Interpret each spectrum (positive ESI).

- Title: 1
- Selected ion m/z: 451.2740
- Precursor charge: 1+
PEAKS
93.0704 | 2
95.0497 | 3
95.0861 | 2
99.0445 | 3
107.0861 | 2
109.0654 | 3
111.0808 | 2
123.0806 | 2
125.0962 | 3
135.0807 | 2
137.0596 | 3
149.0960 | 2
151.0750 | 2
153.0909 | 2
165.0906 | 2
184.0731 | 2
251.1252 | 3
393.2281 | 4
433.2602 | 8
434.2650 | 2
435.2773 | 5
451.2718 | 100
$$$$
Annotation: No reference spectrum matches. No confident formula. Fragments with one fitting formula: 149.0960 C10H13O+, 111.0808 C7H11O+, 109.0654 C7H9O+, 107.0861 C8H11+, 99.0445 C5H7O2+, 95.0861 C7H11+, 95.0497 C6H7O+, 93.0704 C7H9+. Eluted at 3.2 min.

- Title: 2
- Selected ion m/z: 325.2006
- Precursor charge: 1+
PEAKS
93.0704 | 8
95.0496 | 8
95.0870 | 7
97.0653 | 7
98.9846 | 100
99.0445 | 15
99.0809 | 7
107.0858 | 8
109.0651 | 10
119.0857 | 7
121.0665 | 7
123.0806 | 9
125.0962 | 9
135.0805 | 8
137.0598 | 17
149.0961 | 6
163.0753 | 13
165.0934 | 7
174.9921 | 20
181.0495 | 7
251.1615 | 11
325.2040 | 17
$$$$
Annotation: Best ion formula, uncertain: C18H29O5+. Much of the strong signal is not assigned to this ion. Eluted at 3.2 min.

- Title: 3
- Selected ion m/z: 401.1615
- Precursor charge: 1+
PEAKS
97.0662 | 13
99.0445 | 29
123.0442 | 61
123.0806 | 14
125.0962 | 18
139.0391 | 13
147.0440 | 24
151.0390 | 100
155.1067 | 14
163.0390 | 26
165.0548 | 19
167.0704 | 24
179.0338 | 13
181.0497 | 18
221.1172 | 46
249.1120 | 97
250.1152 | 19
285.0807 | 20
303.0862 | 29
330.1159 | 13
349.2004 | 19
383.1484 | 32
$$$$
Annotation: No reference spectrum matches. No confident formula. Fragments with one fitting formula: 155.1067 C9H15O2+, 139.0391 C7H7O3+, 123.0442 C7H7O2+, 99.0445 C5H7O2+. Eluted at 3.2 min.

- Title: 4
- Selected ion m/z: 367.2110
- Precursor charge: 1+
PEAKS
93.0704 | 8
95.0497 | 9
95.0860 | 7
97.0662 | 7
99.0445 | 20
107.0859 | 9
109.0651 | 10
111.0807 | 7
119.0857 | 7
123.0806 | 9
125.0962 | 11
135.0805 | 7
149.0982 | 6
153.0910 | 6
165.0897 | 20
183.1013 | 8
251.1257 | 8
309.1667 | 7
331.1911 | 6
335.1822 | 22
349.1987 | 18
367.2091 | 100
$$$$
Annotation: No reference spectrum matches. No confident formula. Neutral losses: 2 H2O to 331.1911. Fragments with one fitting formula: 119.0857 C9H11+, 111.0807 C7H11O+, 109.0651 C7H9O+, 107.0859 C8H11+, 99.0445 C5H7O2+, 95.0860 C7H11+, 95.0497 C6H7O+, 93.0704 C7H9+. Eluted at 3.2 min.

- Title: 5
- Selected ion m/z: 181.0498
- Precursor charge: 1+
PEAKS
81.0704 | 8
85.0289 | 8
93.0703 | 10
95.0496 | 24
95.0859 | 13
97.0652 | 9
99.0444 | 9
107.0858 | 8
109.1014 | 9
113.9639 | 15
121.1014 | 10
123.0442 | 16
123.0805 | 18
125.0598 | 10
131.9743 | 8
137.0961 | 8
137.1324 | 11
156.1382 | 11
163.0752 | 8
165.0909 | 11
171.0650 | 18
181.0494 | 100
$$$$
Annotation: Likely Syringic acid, COc1cc(C(=O)O)cc(OC)c1O or a close isomer (C9H10O5, [M+H-H2O]+). Eluted at 3.2 min.

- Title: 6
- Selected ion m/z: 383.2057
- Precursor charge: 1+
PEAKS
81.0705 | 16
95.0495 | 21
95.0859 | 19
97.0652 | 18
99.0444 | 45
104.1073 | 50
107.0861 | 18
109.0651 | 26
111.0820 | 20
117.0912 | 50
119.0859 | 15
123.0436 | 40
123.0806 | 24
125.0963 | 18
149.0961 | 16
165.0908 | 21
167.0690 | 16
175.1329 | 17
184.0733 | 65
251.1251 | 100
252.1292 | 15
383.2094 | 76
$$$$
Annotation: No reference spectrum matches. No confident formula. Fragments with one fitting formula: 149.0961 C10H13O+, 119.0859 C9H11+, 117.0912 C6H13O2+, 109.0651 C7H9O+, 107.0861 C8H11+, 104.1073 C5H14NO+, 99.0444 C5H7O2+, 97.0652 C6H9O+, 95.0859 C7H11+, 95.0495 C6H7O+, 81.0705 C6H9+. Often a marker: 104.1073 (choline); isomers are possible. Eluted at 3.2 min.

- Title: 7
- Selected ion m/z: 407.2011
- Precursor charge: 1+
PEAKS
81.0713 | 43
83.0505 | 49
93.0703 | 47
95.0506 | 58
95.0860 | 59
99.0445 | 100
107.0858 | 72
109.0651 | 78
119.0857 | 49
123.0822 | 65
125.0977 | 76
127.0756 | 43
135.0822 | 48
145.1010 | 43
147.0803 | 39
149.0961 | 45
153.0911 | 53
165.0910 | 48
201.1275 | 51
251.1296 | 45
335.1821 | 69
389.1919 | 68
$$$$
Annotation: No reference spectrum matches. No confident formula. Neutral losses: H2O to 389.1919. Fragments with one fitting formula: 149.0961 C10H13O+, 145.1010 C11H13+, 127.0756 C7H11O2+, 119.0857 C9H11+, 109.0651 C7H9O+, 107.0858 C8H11+, 99.0445 C5H7O2+, 95.0860 C7H11+, 93.0703 C7H9+. Eluted at 3.2 min.

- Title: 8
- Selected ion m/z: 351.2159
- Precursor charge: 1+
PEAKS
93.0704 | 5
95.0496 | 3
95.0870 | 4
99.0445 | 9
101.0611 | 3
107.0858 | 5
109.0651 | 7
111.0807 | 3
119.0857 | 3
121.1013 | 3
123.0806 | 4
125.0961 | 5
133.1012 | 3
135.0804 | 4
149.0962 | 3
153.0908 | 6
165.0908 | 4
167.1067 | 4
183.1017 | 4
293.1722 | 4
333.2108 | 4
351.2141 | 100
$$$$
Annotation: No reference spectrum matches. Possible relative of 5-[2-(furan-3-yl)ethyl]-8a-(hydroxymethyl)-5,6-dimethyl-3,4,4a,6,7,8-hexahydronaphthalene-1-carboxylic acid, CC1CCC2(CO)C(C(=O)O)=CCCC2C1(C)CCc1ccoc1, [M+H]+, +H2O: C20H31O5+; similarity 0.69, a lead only. Tentative formulas, best first: C20H31O5+ 0.33. Fragments with one fitting formula: 149.0962 C10H13O+, 133.1012 C10H13+, 119.0857 C9H11+, 111.0807 C7H11O+, 109.0651 C7H9O+, 107.0858 C8H11+, 99.0445 C5H7O2+, 95.0496 C6H7O+, 93.0704 C7H9+. Eluted at 3.2 min.

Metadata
Organism listed for the study: Bike
Mass spectrometer: Q Exactive
Study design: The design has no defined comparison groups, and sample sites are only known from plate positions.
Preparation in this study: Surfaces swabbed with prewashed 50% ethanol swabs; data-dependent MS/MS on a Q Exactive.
Extract: 50% ethanol swab
Material: swab of bike, helmet or lock surface
Setting: bike and helmet surfaces
Title: Wide MS Course Human Habitat Group 1
